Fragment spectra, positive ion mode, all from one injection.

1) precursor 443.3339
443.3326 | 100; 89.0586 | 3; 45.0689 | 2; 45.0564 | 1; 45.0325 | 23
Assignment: Ion formula probably C23H48NaO6+. A better scan would help confirm this. Retention time: 9.2 min.
Candidates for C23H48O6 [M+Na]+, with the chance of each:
13% 2-[2-[2-[2-(2-tridecoxyethoxy)ethoxy]ethoxy]ethoxy]ethanol, CCCCCCCCCCCCCOCCOCCOCCOCCOCCO
4% CC(C)CCCCCCCCCCOCCOCCOCCOCCOCCO
83% something else
Assigned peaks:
45.0325 C2H5O+
45.0689 C3H9+
443.3326 C23H48NaO6+ precursor

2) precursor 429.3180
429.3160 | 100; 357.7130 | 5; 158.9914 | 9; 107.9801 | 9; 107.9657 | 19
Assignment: Ion formula probably C22H46NaO6+. A better scan would help confirm this. Retention time: 9.1 min.

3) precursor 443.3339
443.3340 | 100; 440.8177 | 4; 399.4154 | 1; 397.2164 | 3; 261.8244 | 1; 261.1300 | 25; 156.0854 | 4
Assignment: Ion formula probably C23H48NaO6+. Retention time: 9.0 min.
Candidates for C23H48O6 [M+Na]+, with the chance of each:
20% 2-[2-[2-[2-(2-tridecoxyethoxy)ethoxy]ethoxy]ethoxy]ethanol, CCCCCCCCCCCCCOCCOCCOCCOCCOCCO
80% something else
Assigned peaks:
261.1300 C10H22NaO6+
443.3340 C23H48NaO6+ precursor

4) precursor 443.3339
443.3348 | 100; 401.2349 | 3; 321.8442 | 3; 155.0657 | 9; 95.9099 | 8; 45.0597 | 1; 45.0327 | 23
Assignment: Ion formula probably C23H48NaO6+. A better scan would help confirm this. Retention time: 9.2 min.

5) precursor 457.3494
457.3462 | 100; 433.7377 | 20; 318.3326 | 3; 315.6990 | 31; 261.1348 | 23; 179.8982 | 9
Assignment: Ion formula probably C24H50NaO6+. A better scan would help confirm this. Retention time: 9.0 min.

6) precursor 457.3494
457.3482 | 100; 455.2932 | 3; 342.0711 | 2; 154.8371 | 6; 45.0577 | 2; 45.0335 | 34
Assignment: Ion formula probably C24H50NaO6+. A better scan would help confirm this. Retention time: 9.1 min.
Candidates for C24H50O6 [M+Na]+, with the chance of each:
24% CCCCCCCCCCCCCCOCCOCCOCCOCCOCCO
76% something else
Assigned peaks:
45.0335 C2H5O+
457.3482 C24H50NaO6+ precursor

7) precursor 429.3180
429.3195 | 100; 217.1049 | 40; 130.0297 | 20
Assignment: Ion formula probably C22H46NaO6+. A better scan would help confirm this. Retention time: 9.0 min.

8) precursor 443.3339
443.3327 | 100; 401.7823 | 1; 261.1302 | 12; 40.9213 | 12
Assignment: Ion formula probably C23H48NaO6+. Retention time: 9.0 min.

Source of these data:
Organism or sample type: Thapsia garganica
Preparation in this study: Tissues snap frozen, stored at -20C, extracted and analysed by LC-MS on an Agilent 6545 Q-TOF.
Title: Thapsia Chemical Defense
Keywords: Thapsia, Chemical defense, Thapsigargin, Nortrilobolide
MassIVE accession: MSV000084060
